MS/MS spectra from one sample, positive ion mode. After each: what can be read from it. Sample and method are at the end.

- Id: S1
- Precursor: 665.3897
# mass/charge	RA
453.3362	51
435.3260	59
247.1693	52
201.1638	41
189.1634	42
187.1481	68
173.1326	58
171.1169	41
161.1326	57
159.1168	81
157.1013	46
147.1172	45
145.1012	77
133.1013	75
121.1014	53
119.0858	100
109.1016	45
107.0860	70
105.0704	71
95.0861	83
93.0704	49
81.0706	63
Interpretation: Small ions: 173.1326 C13H17+, 171.1169 C13H15+, 161.1326 C12H17+, 159.1168 C12H15+, 157.1013 C12H13+, 147.1172 C11H15+, 145.1012 C11H13+, 133.1013 C10H13+, 121.1014 C9H13+, 119.0858 C9H11+, 109.1016 C8H13+, 107.0860 C8H11+, 105.0704 C8H9+, 95.0861 C7H11+, 93.0704 C7H9+. Energy setting: 27.5.

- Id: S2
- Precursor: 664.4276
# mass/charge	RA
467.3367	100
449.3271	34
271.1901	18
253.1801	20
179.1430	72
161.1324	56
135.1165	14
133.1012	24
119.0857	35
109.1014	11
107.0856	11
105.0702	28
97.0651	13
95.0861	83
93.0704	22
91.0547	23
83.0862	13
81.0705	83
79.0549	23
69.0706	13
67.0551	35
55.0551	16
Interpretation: Small ions: 161.1324 C12H17+, 133.1012 C10H13+, 119.0857 C9H11+, 109.1014 C8H13+, 107.0856 C8H11+, 105.0702 C8H9+, 97.0651 C6H9O+, 95.0861 C7H11+, 93.0704 C7H9+, 91.0547 C7H7+, 83.0862 C6H11+, 81.0705 C6H9+. Energy setting: 27.5.

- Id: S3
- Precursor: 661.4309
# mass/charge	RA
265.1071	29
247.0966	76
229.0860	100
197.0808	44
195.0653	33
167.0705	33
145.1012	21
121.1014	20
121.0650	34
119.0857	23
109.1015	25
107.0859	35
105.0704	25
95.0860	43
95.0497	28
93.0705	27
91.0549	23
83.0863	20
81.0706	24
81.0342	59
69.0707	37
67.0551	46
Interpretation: Best ion formula, uncertain: C38H61O9+. Energy setting: 27.5.
Fragment ions: 265.1071 C14H17O5+; 247.0966 C14H15O4+; 229.0860 C14H13O3+; 197.0808 C10H13O4+; 195.0653 C10H11O4+; 167.0705 C9H11O3+; 145.1012 C11H13+; 121.1014 C9H13+; 121.0650 C8H9O+; 119.0857 C9H11+; 109.1015 C8H13+; 107.0859 C8H11+; 105.0704 C8H9+; 95.0860 C7H11+; 95.0497 C6H7O+; 93.0705 C7H9+; 91.0549 C7H7+; 83.0863 C6H11+; 81.0706 C6H9+; 81.0342 C5H5O+; 69.0707 C5H9+; 67.0551 C5H7+

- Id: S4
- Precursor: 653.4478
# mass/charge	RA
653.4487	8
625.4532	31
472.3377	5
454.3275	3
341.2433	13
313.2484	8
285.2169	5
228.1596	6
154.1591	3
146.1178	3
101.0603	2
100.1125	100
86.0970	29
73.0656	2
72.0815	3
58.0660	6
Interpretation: Tentatively Sporidesmolide II, CCC(C)C1N=C(O)C(C(C)C)OC(=O)C(CC(C)C)N(C)C(=O)C(C(C)C)N=C(O)C(C(C)C)OC(=O)C(CC(C)C)N=C1O or a related isomer (C34H60N4O8, [M+H]+). Class: Peptidomimetics. Energy setting: 27.5.
Candidates for C34H60N4O8 [M+H]+, with the chance of each: Sporidesmolide II, CCC(C)C1N=C(O)C(C(C)C)OC(=O)C(CC(C)C)N(C)C(=O)C(C(C)C)N=C(O)C(C(C)C)OC(=O)C(CC(C)C)N=C1O: 61%; CC(C)CC1NC(=O)C(C(C)C)NC(=O)C(C(C)C)OC(=O)C(CC(C)C)N(C)C(=O)C(C(C)C)NC(=O)C(CC(C)C)OC1=O: 8%; not listed: 31%
Fragment ions: 653.4487 precursor; 625.4532 C33H61N4O7+ (loss of CO); 341.2433 C18H33N2O4+; 313.2484 C17H33N2O3+; 285.2169 C15H29N2O3+; 228.1596 C12H22NO3+; 100.1125 C6H14N+; 86.0970 C5H12N+; 58.0660 C3H8N+

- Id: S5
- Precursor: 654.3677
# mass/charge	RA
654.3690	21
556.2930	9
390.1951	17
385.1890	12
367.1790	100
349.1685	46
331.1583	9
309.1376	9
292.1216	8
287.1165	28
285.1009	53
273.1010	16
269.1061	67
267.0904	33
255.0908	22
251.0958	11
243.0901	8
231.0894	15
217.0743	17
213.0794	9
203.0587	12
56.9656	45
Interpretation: Ranked ion formulas (unconfirmed): C34H56NO9S+ 0.25. Energy setting: 27.5.

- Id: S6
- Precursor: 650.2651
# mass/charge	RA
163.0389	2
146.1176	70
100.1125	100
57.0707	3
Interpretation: Small ions: 146.1176 C7H16NO2+, 100.1125 C6H14N+. Ranked ion formulas (unconfirmed): C28H44NO16+ 0.89. Energy setting: 27.5.

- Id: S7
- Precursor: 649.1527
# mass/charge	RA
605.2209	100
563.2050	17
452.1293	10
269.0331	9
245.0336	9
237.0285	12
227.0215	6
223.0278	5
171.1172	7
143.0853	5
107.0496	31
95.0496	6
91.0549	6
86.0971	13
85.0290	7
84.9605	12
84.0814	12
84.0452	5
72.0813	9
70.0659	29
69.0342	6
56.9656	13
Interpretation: Small ions: 171.1172 C13H15+, 107.0496 C7H7O+, 95.0496 C6H7O+, 91.0549 C7H7+, 86.0971 C5H12N+, 85.0290 C4H5O2+, 84.0814 C5H10N+, 72.0813 C4H10N+. Energy setting: 27.5.

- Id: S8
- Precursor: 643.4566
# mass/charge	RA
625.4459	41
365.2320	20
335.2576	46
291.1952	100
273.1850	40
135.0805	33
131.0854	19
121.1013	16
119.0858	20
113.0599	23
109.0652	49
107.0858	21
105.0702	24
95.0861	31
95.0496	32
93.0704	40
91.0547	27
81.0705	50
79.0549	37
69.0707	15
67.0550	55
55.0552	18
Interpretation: Best ion formula, uncertain: C39H63O7+. Energy setting: 27.5.
Fragment ions: 625.4459 C39H61O6+ (loss of H2O); 365.2320 C21H33O5+; 291.1952 C18H27O3+; 273.1850 C18H25O2+; 135.0805 C9H11O+; 131.0854 C10H11+; 121.1013 C9H13+; 119.0858 C9H11+; 113.0599 C6H9O2+; 109.0652 C7H9O+; 107.0858 C8H11+; 105.0702 C8H9+; 95.0861 C7H11+; 95.0496 C6H7O+; 93.0704 C7H9+; 91.0547 C7H7+; 81.0705 C6H9+; 79.0549 C6H7+; 69.0707 C5H9+; 67.0550 C5H7+; 55.0552 C4H7+

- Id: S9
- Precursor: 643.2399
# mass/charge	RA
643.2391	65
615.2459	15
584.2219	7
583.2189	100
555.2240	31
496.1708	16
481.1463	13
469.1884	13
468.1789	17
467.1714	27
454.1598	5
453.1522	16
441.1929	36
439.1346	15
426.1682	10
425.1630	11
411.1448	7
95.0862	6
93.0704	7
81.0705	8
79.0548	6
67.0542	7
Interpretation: Best ion formula, uncertain: C34H35N4O9+. Energy setting: 27.5.
Fragment ions: 643.2391 precursor; 615.2459 C33H35N4O8+ (loss of CO); 583.2189 C32H31N4O7+ (loss of C2H4O2); 555.2240 C31H31N4O6+ (loss of C3H4O3); 469.1884 C27H25N4O4+ (loss of C7H10O5); 439.1346 C31H19O3+; 426.1682 C24H26O7+•; 411.1448 C23H23O7+; 95.0862 C7H11+; 93.0704 C7H9+; 81.0705 C6H9+; 79.0548 C6H7+; 67.0542 C5H7+

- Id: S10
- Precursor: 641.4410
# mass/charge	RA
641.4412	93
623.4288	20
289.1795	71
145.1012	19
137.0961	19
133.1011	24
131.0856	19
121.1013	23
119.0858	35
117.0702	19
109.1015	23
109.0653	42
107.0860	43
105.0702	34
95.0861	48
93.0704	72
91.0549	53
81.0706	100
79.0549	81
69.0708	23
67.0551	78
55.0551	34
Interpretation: Small ions: 145.1012 C11H13+, 137.0961 C9H13O+, 133.1011 C10H13+, 131.0856 C10H11+, 121.1013 C9H13+, 119.0858 C9H11+, 117.0702 C9H9+, 109.1015 C8H13+, 109.0653 C7H9O+, 107.0860 C8H11+, 105.0702 C8H9+, 95.0861 C7H11+, 93.0704 C7H9+, 91.0549 C7H7+. Energy setting: 27.5.

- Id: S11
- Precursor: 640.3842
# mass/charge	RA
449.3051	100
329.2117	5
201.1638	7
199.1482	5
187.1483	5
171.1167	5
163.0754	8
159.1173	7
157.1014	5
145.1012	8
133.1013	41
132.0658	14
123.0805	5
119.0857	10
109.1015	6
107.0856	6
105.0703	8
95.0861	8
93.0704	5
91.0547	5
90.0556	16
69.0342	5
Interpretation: Best ion formula, uncertain: C37H54NO8+. Energy setting: 27.5.
Fragment ions: 449.3051 C30H41O3+ (loss of C7H13NO5); 329.2117 C21H29O3+; 201.1638 C15H21+; 199.1482 C15H19+; 187.1483 C14H19+; 171.1167 C13H15+; 163.0754 C10H11O2+; 159.1173 C12H15+; 157.1014 C12H13+; 145.1012 C11H13+; 133.1013 C10H13+; 132.0658 C5H10NO3+; 123.0805 C8H11O+; 119.0857 C9H11+; 109.1015 C8H13+; 107.0856 C8H11+; 105.0703 C8H9+; 95.0861 C7H11+; 93.0704 C7H9+; 91.0547 C7H7+; 90.0556 C3H8NO2+; 69.0342 C4H5O+

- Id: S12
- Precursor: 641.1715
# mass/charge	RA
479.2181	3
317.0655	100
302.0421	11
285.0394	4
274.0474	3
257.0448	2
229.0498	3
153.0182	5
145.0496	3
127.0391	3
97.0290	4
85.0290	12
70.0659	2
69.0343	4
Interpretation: C28H33O17+; most likely C28H32O17 as [M+H]+. No structure assigned. Energy setting: 27.5.
Candidates for C28H32O17 [M+H]+, with the chance of each: Isorhamnetin 3-gentiobioside, COc1cc(-c2oc3cc(O)cc(O)c3c(=O)c2OC2OC(COC3OC(CO)C(O)C(O)C3O)C(O)C(O)C2O)ccc1O: 30%; Isorhamnetin 3-sophoroside, COc1cc(-c2oc3cc(O)cc(O)c3c(=O)c2OC2OC(CO)C(O)C(O)C2OC2OC(CO)C(O)C(O)C2O)ccc1O: 9%; RH-Mpap, COc1cc(O)c2c(=O)c(OC3OC(CO)C(O)C(O)C3OC3OC(CO)C(O)C(O)C3O)c(-c3ccc(O)c(O)c3)oc2c1: 3%; not listed: 58%
Fragment ions: 317.0655 C16H13O7+; 302.0421 C15H10O7+•; 153.0182 C7H5O4+; 97.0290 C5H5O2+; 85.0290 C4H5O2+

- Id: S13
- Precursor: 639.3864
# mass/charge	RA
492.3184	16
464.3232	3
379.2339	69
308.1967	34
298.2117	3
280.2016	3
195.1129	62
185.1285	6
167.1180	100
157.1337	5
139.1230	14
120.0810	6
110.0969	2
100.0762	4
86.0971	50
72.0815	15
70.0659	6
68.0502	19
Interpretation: Best ion formula, uncertain: C34H51N6O6+. Energy setting: 27.5.
Fragment ions: 492.3184 C25H42N5O5+ (loss of C9H9NO); 379.2339 C19H31N4O4+; 308.1967 C16H26N3O3+; 195.1129 C10H15N2O2+; 185.1285 C9H17N2O2+; 167.1180 C9H15N2O+; 157.1337 C8H17N2O+; 139.1230 C8H15N2+; 120.0810 C8H10N+; 86.0971 C5H12N+; 72.0815 C4H10N+; 70.0659 C4H8N+; 68.0502 C4H6N+

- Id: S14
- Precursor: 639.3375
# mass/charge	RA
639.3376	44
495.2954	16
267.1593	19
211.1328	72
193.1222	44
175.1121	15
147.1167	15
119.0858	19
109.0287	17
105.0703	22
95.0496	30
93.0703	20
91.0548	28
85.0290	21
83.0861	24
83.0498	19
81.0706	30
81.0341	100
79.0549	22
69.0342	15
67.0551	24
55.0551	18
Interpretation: Best ion formula, uncertain: C33H51O12+. Energy setting: 27.5.
Fragment ions: 639.3376 precursor; 495.2954 C27H43O8+ (loss of C6H8O4); 267.1593 C15H23O4+; 211.1328 C12H19O3+; 193.1222 C12H17O2+; 175.1121 C12H15O+; 147.1167 C11H15+; 119.0858 C9H11+; 109.0287 C6H5O2+; 105.0703 C8H9+; 95.0496 C6H7O+; 93.0703 C7H9+; 91.0548 C7H7+; 85.0290 C4H5O2+; 83.0861 C6H11+; 83.0498 C5H7O+; 81.0706 C6H9+; 81.0341 C5H5O+; 79.0549 C6H7+; 69.0342 C4H5O+; 67.0551 C5H7+; 55.0551 C4H7+

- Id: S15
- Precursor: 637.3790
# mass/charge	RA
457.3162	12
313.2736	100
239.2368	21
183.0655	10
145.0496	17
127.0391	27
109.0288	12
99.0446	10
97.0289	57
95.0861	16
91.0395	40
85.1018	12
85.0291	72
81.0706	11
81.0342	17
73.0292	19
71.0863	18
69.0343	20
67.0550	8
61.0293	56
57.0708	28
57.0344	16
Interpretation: Best ion formula, uncertain: C31H57O13+. Energy setting: 27.5.
Fragment ions: 457.3162 C25H45O7+ (loss of C6H12O6); 313.2736 C19H37O3+; 239.2368 C16H31O+; 183.0655 C9H11O4+; 145.0496 C6H9O4+; 127.0391 C6H7O3+; 109.0288 C6H5O2+; 99.0446 C5H7O2+; 97.0289 C5H5O2+; 95.0861 C7H11+; 91.0395 C3H7O3+; 85.1018 C6H13+; 85.0291 C4H5O2+; 81.0706 C6H9+; 81.0342 C5H5O+; 73.0292 C3H5O2+; 71.0863 C5H11+; 69.0343 C4H5O+; 67.0550 C5H7+; 61.0293 C2H5O2+; 57.0708 C4H9+; 57.0344 C3H5O+

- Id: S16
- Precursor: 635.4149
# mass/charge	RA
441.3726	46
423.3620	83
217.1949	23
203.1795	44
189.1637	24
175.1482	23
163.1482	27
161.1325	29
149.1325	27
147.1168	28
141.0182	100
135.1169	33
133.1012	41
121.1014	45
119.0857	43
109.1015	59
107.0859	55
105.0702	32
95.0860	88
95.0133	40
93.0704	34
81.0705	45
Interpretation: C36H59O9+; most likely C36H58O9 as [M+H]+. No structure assigned. Energy setting: 27.5.
Candidates for C36H58O9 [M+H]+, with the chance of each: soyasapogenol B 3-O-beta-glucuronide, CC1(C)CC(O)C2(C)CCC3(C)C(=CCC4C5(C)CCC(OC6OC(C(=O)O)C(O)C(O)C6O)C(C)(CO)C5CCC43C)C2C1: 17%; not listed: 83%
Fragment ions: 441.3726 C30H49O2+ (loss of C6H10O7); 423.3620 C30H47O+; 217.1949 C16H25+; 203.1795 C15H23+; 189.1637 C14H21+; 175.1482 C13H19+; 163.1482 C12H19+; 161.1325 C12H17+; 149.1325 C11H17+; 147.1168 C11H15+; 141.0182 C6H5O4+; 135.1169 C10H15+; 133.1012 C10H13+; 121.1014 C9H13+; 119.0857 C9H11+; 109.1015 C8H13+; 107.0859 C8H11+; 105.0702 C8H9+; 95.0860 C7H11+; 95.0133 C5H3O2+; 93.0704 C7H9+; 81.0705 C6H9+

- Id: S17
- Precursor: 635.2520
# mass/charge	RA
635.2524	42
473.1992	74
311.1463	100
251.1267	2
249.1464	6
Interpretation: Best ion formula, uncertain: C26H44NaO16+. Energy setting: 27.5.
Fragment ions: 635.2524 precursor; 473.1992 C20H34NaO11+ (loss of C6H10O5); 311.1463 C14H24NaO6+; 249.1464 C13H22NaO3+

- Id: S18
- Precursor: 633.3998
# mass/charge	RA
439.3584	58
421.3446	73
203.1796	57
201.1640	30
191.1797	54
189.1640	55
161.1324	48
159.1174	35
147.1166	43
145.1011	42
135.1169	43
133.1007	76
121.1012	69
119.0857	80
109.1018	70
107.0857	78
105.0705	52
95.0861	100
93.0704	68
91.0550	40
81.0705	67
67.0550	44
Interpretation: C36H57O9+; most likely C36H56O9 as [M+H]+. No structure assigned. Class: Prenol lipids. Energy setting: 27.5.
Fragment ions: 439.3584 C30H47O2+ (loss of C6H10O7); 203.1796 C15H23+; 201.1640 C15H21+; 191.1797 C14H23+; 189.1640 C14H21+; 161.1324 C12H17+; 159.1174 C12H15+; 147.1166 C11H15+; 145.1011 C11H13+; 135.1169 C10H15+; 133.1007 C10H13+; 121.1012 C9H13+; 119.0857 C9H11+; 109.1018 C8H13+; 107.0857 C8H11+; 105.0705 C8H9+; 95.0861 C7H11+; 93.0704 C7H9+; 91.0550 C7H7+; 81.0705 C6H9+; 67.0550 C5H7+

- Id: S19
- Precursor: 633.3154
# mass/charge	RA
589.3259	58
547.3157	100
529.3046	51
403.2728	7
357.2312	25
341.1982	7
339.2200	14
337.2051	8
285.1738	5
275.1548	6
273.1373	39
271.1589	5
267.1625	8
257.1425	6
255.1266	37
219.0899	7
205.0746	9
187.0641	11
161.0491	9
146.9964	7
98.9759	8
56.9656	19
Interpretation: Neutral losses: CO2 to 589.3259, C3H2O3 to 547.3157. Energy setting: 27.5.

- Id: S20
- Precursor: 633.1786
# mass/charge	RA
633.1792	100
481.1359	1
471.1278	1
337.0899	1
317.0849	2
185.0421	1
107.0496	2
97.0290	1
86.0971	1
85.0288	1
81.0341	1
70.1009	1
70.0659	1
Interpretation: Neutral losses: C6H10O5 to 471.1278. Small ions: 107.0496 C7H7O+, 97.0290 C5H5O2+, 86.0971 C5H12N+, 85.0288 C4H5O2+, 81.0341 C5H5O+. Energy setting: 27.5.

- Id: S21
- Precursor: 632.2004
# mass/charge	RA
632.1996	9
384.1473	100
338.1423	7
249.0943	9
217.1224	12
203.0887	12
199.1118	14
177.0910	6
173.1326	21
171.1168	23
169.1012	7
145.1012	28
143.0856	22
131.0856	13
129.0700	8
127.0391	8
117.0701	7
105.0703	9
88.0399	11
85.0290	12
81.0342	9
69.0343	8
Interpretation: Ranked ion formulas (unconfirmed): C34H31N3NaO8+ 0.66. If right, neutral C34H31N3O8, [M+Na]+. Under C34H31N3NaO8+: fragment formulas: 384.1473 C25H19N3Na+, 249.0943 C8H18NaO7+, 217.1224 C14H17O2+, 203.0887 C7H16NaO5+, 199.1118 C14H15O+, 177.0910 C11H13O2+, 173.1326 C13H17+, 171.1168 C13H15+, 169.1012 C13H13+, 145.1012 C11H13+, 143.0856 C11H11+, 131.0856 C10H11+, 129.0700 C10H9+, 127.0391 C6H7O3+, 117.0701 C9H9+, 105.0703 C8H9+, 88.0399 C3H6NO2+, 85.0290 C4H5O2+, 81.0342 C5H5O+, 69.0343 C4H5O+. Energy setting: 27.5.

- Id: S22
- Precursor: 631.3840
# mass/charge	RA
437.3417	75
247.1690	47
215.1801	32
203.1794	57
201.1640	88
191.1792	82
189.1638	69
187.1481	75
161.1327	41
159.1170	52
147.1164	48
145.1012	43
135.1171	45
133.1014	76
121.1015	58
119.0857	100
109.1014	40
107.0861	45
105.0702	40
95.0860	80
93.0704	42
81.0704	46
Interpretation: Tentatively CC1(C)CC(O)C2(C(=O)O)CCC3(C)C(=CCC4C5(C)CCC(OC6OC(C(=O)O)C(O)C(O)C6O)C(C)(C)C5CCC43C)C2C1 or a related isomer (C36H56O10, [M+H-H2O]+). Energy setting: 27.5.
Fragment ions: 437.3417 C30H45O2+ (loss of C6H10O7); 247.1690 C16H23O2+; 215.1801 C16H23+; 203.1794 C15H23+; 201.1640 C15H21+; 191.1792 C14H23+; 189.1638 C14H21+; 187.1481 C14H19+; 161.1327 C12H17+; 159.1170 C12H15+; 147.1164 C11H15+; 145.1012 C11H13+; 135.1171 C10H15+; 133.1014 C10H13+; 121.1015 C9H13+; 119.0857 C9H11+; 109.1014 C8H13+; 107.0861 C8H11+; 105.0702 C8H9+; 95.0860 C7H11+; 93.0704 C7H9+; 81.0704 C6H9+

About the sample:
Source given for the study: Taraxacum mongolicum
Mass spectrometer: Q Exactive
Data set: Reference metabolome of Taraxacum mongolicum, several tissues, redundant spectra removed
